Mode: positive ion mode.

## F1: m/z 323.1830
'323.183','100' C18H27O5+ precursor
'305.175','10' C18H25O4+ (loss of H2O)
'277.181','2' C17H25O3+ (loss of CH2O2)
'262.249','2'
'249.287','2'
'249.111','3' C14H17O4+ (loss of C4H10O)
'233.824','2'
'221.117','8' C13H17O3+
'210.998','2'
'209.117','7' C12H17O3+
'191.107','8' C12H15O2+
'178.130','2'
'165.177','2'
'127.076','6' C7H11O2+
'109.065','8' C7H9O+
'80.948','4'
'62.982','31'
'57.070','20' C4H9+
Assignment: Best ion formula, uncertain: C18H27O5+. A better scan would help confirm this. Observed at 4.2 min.

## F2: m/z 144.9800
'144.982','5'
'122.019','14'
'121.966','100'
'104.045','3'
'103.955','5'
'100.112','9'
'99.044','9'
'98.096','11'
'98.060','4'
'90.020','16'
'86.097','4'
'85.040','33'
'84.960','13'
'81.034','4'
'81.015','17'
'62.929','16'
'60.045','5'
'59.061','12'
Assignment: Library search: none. Formula: undetermined. Neutral losses: C2H4O2 to 84.960. Observed at 4.3 min.

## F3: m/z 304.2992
'304.299','100' C21H38N+ precursor
'213.241','2'
'212.237','27' C14H30N+ (loss of C7H8)
'203.105','1'
'92.058','2'
'91.054','52' C7H7+
'58.066','16' C3H8N+
'57.070','1'
Assignment: [M]+ of C21H38N; probably Benzododecinium, CCCCCCCCCCCC[N+](C)(C)Cc1ccccc1 or a near isomer. Class: Benzene and substituted derivatives. Observed at 4.3 min.
Chance of each structure for C21H38N [M]+: Benzododecinium, CCCCCCCCCCCC[N+](C)(C)Cc1ccccc1: 0.70 | none of these: 0.30

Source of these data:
Source given for the study: environmental samples
Acquired on: Q Exactive
Preparation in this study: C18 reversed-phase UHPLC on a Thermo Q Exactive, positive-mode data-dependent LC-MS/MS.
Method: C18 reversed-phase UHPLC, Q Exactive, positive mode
Project: EMP 500 Metabolomics
Accession: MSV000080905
